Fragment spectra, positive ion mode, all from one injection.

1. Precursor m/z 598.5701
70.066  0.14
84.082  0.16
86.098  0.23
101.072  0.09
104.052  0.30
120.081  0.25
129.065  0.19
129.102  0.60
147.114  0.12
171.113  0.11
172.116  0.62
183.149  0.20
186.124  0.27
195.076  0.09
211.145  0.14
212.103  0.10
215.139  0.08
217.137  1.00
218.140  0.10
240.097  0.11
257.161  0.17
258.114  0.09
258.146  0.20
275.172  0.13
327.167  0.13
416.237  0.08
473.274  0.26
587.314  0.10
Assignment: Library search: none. No confident formula. Small ions: 120.081 C8H10N+, 101.072 C4H9N2O+, 70.066 C4H8N+. Elutes at 3.3 min.

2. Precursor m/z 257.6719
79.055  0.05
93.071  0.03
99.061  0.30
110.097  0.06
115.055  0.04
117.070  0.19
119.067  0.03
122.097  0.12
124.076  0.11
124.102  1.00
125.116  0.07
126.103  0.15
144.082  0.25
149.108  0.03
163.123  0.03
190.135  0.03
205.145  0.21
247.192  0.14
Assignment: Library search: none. No confident formula. Elutes at 3.8 min.

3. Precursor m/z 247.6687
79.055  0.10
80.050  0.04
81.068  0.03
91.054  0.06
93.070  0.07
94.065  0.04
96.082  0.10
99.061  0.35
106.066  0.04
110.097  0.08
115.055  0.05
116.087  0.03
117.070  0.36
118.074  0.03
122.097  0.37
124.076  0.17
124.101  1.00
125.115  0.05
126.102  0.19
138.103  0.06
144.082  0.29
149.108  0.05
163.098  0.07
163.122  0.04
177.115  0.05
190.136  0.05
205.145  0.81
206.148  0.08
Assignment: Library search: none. No confident formula. Elutes at 3.8 min.

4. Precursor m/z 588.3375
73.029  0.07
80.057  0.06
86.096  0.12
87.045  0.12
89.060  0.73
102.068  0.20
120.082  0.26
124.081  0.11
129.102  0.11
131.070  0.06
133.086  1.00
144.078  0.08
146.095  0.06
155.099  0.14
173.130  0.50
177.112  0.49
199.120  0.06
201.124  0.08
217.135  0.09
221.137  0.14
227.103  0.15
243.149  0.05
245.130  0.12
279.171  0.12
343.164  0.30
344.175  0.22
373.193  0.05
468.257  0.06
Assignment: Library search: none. No confident formula. Small ions: 133.086 C6H13O3+, 120.082 C8H10N+, 89.060 C4H9O2+, 87.045 C4H7O2+, 86.096 C5H12N+, 73.029 C3H5O2+. Elutes at 4.1 min.

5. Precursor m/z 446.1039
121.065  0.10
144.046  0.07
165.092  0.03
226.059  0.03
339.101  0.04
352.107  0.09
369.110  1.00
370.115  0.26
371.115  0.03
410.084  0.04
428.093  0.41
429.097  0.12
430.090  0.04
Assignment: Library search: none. Candidate ion formulas, none certain: C20H20N3O7S+ (score 0.10, explains 79%). Precursor loses H2O to 428.093. Elutes at 4.4 min.

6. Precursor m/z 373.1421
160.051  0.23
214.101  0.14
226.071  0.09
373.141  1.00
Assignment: The ion is C20H17N6O2+. This scan alone may not settle the call. Elutes at 5.4 min.

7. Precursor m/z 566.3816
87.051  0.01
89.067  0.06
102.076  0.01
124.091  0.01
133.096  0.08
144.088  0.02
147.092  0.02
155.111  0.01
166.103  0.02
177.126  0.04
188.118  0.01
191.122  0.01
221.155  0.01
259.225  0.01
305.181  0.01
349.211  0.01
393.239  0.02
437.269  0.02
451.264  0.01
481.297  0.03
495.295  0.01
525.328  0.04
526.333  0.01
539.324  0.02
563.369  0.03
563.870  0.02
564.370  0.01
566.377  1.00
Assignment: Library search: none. No confident formula. Small ions: 147.092 C9H11N2+. Elutes at 6.2 min.

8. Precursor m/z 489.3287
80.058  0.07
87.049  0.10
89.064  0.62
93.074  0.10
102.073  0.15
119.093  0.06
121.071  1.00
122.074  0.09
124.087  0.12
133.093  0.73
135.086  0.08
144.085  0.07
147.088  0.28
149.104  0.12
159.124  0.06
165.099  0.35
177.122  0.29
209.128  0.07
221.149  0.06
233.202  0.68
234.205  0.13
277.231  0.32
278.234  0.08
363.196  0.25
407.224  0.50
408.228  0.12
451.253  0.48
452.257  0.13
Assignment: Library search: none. No confident formula. Small ions: 159.124 C6H15N4O+, 124.087 C6H10N3+. Elutes at 6.6 min.

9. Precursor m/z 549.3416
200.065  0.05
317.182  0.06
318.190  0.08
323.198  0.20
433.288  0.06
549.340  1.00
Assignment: Tentative composition C29H50NaO8+. Another ion of the same compound would help confirm this. Elutes at 7.5 min.

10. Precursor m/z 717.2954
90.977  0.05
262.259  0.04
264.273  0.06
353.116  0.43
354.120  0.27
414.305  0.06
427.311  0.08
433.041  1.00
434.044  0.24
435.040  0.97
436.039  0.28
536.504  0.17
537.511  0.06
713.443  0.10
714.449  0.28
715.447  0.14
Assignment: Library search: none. Candidate ion formulas, none certain: C27H50N4O16P+ (score 0.11, explains 65%). Elutes at 9.3 min.

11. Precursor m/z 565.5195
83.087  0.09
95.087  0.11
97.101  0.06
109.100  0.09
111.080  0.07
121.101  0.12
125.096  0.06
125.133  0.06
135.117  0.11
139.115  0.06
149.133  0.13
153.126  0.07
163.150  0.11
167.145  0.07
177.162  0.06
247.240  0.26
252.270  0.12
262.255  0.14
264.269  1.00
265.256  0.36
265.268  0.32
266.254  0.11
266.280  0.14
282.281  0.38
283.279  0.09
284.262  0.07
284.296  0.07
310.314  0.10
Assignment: Tentative composition C36H69O4+. Another ion of the same compound would help confirm this. Much of the strong signal is not assigned to this ion. Elutes at 10.2 min.

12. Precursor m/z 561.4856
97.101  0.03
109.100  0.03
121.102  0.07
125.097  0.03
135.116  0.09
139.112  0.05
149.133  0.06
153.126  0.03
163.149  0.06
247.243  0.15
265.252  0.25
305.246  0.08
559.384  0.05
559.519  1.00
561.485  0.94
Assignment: The ion is C34H66NaO4+. Another ion of the same compound would help confirm this. Elutes at 11.4 min.

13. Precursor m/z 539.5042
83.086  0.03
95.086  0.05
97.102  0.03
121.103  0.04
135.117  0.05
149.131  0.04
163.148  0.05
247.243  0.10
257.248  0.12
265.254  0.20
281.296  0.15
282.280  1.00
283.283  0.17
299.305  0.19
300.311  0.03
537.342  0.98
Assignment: The ion is C34H67O4+. Much of the strong signal is not assigned to this ion. Elutes at 11.4 min.

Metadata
Source: Homo sapiens
Acquired on: maXis
Preparation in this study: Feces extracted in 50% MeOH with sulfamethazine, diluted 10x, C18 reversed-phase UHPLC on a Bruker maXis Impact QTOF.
This injection: treatment: with buffer; clinical group: HIV infection with opioid and methamphetamine addiction; extract: 50% methanol; material: feces; method: C18 RP-UHPLC, Bruker maXis Impact
Title: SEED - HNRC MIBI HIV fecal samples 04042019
